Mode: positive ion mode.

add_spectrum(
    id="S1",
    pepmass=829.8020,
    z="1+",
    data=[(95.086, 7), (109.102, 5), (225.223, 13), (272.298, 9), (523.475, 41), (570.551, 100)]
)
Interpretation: By mass alone: 109.102 C8H13+, 95.086 C7H11+. Eluted at 27.8 min.

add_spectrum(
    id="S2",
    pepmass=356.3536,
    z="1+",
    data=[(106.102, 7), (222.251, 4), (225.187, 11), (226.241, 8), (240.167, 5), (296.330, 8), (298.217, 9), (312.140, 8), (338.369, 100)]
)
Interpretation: The ion is C22H46NO2+. Some main peaks are unassigned, so the spectrum may be mixed. Eluted at 28.0 min.

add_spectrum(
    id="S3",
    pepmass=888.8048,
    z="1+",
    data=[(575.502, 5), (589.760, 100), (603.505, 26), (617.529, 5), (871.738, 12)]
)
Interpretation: The ion is C56H106NO6+. A better scan would help confirm this. Eluted at 28.0 min.

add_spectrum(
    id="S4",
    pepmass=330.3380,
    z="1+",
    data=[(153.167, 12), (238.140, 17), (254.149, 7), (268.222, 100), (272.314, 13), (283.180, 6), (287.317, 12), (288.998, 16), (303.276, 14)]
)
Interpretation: Best ion formula, uncertain: C20H44NO2+. Some main peaks are unassigned, so the spectrum may be mixed. Eluted at 27.7 min.

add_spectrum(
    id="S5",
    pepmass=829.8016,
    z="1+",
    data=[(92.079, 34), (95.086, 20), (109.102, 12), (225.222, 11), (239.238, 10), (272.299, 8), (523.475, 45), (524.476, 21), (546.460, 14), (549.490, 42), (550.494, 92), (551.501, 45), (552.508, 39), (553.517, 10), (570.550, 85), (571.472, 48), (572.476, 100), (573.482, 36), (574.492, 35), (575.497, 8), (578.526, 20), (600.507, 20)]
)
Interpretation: By mass alone: 109.102 C8H13+, 95.086 C7H11+. Eluted at 27.9 min.

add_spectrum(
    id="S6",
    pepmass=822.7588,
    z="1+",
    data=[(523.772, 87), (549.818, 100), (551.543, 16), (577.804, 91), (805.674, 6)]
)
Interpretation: Best ion formula, uncertain: C51H100NO6+. A better scan would help confirm this. Some main peaks are unassigned, so the spectrum may be mixed. Eluted at 27.8 min.

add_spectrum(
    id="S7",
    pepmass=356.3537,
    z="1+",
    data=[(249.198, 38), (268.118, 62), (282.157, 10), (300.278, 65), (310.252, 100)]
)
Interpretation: The ion is C22H46NO2+. Some main peaks are unassigned, so the spectrum may be mixed. Eluted at 27.9 min.

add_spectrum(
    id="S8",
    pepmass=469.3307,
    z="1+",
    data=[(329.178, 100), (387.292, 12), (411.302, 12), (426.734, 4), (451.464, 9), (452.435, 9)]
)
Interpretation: Best ion formula, uncertain: C28H46NaO4+. A better scan would help confirm this. Some main peaks are unassigned, so the spectrum may be mixed. Eluted at 28.0 min.

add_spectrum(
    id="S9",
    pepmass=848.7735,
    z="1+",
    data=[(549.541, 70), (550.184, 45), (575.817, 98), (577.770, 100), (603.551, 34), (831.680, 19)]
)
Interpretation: Best ion formula, uncertain: C53H102NO6+. Eluted at 27.8 min.

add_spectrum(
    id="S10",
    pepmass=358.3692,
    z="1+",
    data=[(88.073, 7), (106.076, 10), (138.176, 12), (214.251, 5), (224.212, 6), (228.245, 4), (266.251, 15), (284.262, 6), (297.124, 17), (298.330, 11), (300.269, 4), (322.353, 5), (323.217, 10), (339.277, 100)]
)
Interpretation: Best ion formula, uncertain: C22H48NO2+. Some main peaks are unassigned, so the spectrum may be mixed. Eluted at 28.0 min.

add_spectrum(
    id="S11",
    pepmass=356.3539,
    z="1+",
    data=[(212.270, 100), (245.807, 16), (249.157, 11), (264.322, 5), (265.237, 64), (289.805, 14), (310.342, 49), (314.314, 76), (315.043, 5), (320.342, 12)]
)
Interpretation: Best ion formula, uncertain: C22H46NO2+. Some main peaks are unassigned, so the spectrum may be mixed. Eluted at 27.7 min.

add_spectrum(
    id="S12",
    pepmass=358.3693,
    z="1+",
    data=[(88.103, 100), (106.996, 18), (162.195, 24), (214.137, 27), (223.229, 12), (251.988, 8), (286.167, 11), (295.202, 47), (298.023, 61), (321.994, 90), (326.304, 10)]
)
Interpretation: Best ion formula, uncertain: C22H48NO2+. Eluted at 27.9 min.

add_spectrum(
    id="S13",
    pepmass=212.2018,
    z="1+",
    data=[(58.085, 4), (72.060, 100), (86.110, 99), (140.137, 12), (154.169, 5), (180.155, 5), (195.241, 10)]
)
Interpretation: Best ion formula, uncertain: C13H26NO+. Some main peaks are unassigned, so the spectrum may be mixed. Eluted at 28.1 min.

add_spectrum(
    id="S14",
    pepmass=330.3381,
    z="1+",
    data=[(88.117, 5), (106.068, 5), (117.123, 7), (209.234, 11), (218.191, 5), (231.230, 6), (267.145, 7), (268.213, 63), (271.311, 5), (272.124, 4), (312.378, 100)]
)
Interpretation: Best ion formula, uncertain: C20H44NO2+. Some main peaks are unassigned, so the spectrum may be mixed. Eluted at 28.1 min.

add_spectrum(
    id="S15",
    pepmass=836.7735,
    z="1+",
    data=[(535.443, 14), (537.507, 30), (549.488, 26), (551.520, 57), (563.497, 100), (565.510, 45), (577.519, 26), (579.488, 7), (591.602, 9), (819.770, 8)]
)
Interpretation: The ion is C52H102NO6+. Eluted at 28.1 min.

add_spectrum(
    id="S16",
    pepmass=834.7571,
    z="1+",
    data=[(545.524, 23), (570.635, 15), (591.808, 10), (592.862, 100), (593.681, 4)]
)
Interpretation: Best ion formula, uncertain: C52H100NO6+. A better scan would help confirm this. Some main peaks are unassigned, so the spectrum may be mixed. Eluted at 27.8 min.

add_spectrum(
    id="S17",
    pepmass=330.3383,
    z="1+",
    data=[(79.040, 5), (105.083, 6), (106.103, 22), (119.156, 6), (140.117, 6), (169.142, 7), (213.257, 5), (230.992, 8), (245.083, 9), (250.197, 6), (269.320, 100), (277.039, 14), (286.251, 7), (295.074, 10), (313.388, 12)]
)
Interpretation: The ion is C20H44NO2+. Eluted at 27.8 min.

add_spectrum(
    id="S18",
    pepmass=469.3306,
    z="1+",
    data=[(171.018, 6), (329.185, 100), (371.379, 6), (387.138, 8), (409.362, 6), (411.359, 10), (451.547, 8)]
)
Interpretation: Best ion formula, uncertain: C28H46NaO4+. A better scan would help confirm this. Some main peaks are unassigned, so the spectrum may be mixed. Eluted at 27.7 min.

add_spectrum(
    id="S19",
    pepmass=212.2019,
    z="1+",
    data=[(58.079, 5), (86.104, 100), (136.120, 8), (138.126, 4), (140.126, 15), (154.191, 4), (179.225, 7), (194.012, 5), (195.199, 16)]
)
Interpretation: Best ion formula, uncertain: C13H26NO+. A better scan would help confirm this. Some main peaks are unassigned, so the spectrum may be mixed. Eluted at 27.7 min.

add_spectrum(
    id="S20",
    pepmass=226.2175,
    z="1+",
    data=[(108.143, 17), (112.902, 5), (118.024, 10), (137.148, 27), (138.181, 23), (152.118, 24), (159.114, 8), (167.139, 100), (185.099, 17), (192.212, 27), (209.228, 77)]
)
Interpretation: The ion is C14H28NO+. A better scan would help confirm this. Some main peaks are unassigned, so the spectrum may be mixed. Eluted at 28.0 min.

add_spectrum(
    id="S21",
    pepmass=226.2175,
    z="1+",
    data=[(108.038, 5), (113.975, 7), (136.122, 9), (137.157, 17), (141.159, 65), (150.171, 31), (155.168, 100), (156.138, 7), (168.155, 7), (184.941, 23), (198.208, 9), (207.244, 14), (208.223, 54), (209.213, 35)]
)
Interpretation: Best ion formula, uncertain: C14H28NO+. Some main peaks are unassigned, so the spectrum may be mixed. Eluted at 27.7 min.

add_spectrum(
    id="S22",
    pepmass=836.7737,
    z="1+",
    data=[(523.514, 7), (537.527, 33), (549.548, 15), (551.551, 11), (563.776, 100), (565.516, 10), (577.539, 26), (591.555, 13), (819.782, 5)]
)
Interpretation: Best ion formula, uncertain: C52H102NO6+. A better scan would help confirm this. Eluted at 28.0 min.

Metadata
Sample origin: Homo sapiens
Instrument: LTQ Orbitrap Velos
Strain: HEK293T
Material: cells
Time: 48 h
Title: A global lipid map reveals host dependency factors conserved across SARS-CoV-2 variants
